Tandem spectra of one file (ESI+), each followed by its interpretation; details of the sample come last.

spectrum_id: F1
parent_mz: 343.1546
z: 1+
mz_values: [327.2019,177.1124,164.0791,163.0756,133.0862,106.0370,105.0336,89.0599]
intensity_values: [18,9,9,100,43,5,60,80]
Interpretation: Likely Di(propylene glycol) dibenzoate, CC(COCC(C)OC(=O)c1ccccc1)OC(=O)c1ccccc1 or a close isomer (C20H22O5, [M+H]+). A better scan would help confirm this. Estimated probability 0.84. RT 2.1 min.
Annotated peaks: m/z 163.0756 C10H11O2+ (C10H12O3 lost); m/z 105.0336 C7H5O+
Ranked candidates for C20H22O5 [M+H]+: Di(propylene glycol) dibenzoate, CC(COCC(C)OC(=O)c1ccccc1)OC(=O)c1ccccc1 0.43; 2-(2-benzoyloxypropoxy)propyl benzoate, CC(COC(=O)c1ccccc1)OCC(C)OC(=O)c1ccccc1 0.14; 3-(3-benzoyloxypropoxy)propyl benzoate, O=C(OCCCOCCCOC(=O)c1ccccc1)c1ccccc1 0.07; 2-(1-benzoyloxypropan-2-yloxy)propyl benzoate, CC(COC(=O)c1ccccc1)OC(C)COC(=O)c1ccccc1 0.04; none of these 0.32

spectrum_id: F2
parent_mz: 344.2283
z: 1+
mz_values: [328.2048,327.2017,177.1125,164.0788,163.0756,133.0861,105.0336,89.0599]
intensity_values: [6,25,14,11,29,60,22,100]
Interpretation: Likely heptaethylene glycol, OCCOCCOCCOCCOCCOCCOCCO (C14H30O8, [M+NH4]+). Class: Organooxygen compounds. Estimated probability 0.88. RT 2.1 min.
Annotated peaks: m/z 327.2017 C14H31O8+ (NH3 lost); m/z 177.1125 C8H17O4+ from *CCOCCOCCOCCO; m/z 163.0756 C10H11O2+ (C4H23NO6 lost); m/z 133.0861 C6H13O3+ from *CCOCCOCCO; m/z 105.0336 C7H5O+; m/z 89.0599 C4H9O2+ from *CCOCCO
Ranked candidates for C14H30O8 [M+NH4]+: heptaethylene glycol, OCCOCCOCCOCCOCCOCCOCCO 0.88; none of these 0.12

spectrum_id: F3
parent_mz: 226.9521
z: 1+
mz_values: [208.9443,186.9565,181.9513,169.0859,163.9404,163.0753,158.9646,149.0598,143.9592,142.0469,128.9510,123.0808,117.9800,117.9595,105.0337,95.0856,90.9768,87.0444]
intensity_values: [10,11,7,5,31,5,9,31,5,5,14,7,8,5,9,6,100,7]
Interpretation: Reads as inorganic or metal-containing ion. Estimated probability 0.80. RT 2.1 min.

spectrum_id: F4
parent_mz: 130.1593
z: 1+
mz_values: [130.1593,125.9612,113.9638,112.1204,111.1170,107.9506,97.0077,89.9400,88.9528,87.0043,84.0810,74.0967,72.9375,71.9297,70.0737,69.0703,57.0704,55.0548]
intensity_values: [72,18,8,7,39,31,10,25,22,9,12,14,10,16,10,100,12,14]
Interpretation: Best ion formula, uncertain: C8H20N+. RT 2.1 min.

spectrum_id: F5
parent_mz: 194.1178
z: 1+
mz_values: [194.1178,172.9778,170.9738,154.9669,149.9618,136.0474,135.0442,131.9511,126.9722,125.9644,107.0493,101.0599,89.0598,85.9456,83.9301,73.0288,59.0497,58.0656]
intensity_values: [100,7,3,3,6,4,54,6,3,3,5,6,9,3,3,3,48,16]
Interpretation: Best ion formula, uncertain: C11H16NO2+. Estimated probability 0.66. RT 2.1 min.
Annotated peaks: m/z 194.1178 C11H16NO2+ (precursor); m/z 135.0442 C8H7O2+ (C3H9N lost); m/z 107.0493 C7H7O+ (C4H9NO lost); m/z 101.0599 C5H9O2+ (C6H7N lost); m/z 73.0288 C3H5O2+ (C8H11N lost); m/z 59.0497 C3H7O+ (C8H9NO lost); m/z 58.0656 C3H8N+ (C8H8O2 lost)
Ranked candidates for C11H16NO2 [M]+: (3-carboxyphenyl)methyl-trimethylazanium, C[N+](C)(C)Cc1cccc(C(=O)O)c1 0.36; (4-carboxyphenyl)methyl-trimethylazanium, C[N+](C)(C)Cc1ccc(C(=O)O)cc1 0.05; none of these 0.59

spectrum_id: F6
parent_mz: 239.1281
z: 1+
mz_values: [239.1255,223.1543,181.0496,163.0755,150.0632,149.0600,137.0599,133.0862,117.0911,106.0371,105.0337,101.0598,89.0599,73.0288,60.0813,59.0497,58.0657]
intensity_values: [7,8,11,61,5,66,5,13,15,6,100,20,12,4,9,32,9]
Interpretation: Best ion formula, uncertain: C13H19O4+. Estimated probability 0.71. RT 2.1 min.
Annotated peaks: m/z 239.1255 C13H19O4+ (precursor); m/z 181.0496 C9H9O4+ (C4H10 lost); m/z 163.0755 C10H11O2+ (C3H8O2 lost); m/z 149.0600 C9H9O2+ (C4H10O2 lost); m/z 137.0599 C8H9O2+ (C5H10O2 lost); m/z 133.0862 C6H13O3+ (C7H6O lost); m/z 117.0911 C6H13O2+ (C7H6O2 lost); m/z 105.0337 C7H5O+ (C6H14O3 lost); m/z 101.0598 C5H9O2+ (C8H10O2 lost); m/z 89.0599 C4H9O2+ (C9H10O2 lost); m/z 73.0288 C3H5O2+ (C10H14O2 lost); m/z 59.0497 C3H7O+ (C10H12O3 lost)

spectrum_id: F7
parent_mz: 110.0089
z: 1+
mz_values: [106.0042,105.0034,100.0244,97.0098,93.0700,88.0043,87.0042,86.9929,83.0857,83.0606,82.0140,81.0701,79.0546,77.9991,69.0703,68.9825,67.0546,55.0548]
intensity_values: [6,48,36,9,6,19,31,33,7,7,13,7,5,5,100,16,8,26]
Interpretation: Reads as magnesium adduct ion (MgC3H4NO2+). A better scan would help confirm this. Estimated probability 0.77. RT 2.2 min.

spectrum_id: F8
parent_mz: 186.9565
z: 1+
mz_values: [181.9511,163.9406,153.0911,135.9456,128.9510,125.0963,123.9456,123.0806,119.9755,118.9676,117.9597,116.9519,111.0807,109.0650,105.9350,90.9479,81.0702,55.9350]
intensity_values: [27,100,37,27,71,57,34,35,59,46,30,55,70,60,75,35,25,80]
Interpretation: Reads as inorganic or metal-containing ion. Estimated probability 0.80. RT 2.2 min.

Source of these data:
MS platform: Q Exactive
Run details: method: C18 positive mode DDA Q Exactive; run type: pooled QC
Dataset: Maternal Infant Mouse Antibiotics
Tags: antibiotics, milk
Repository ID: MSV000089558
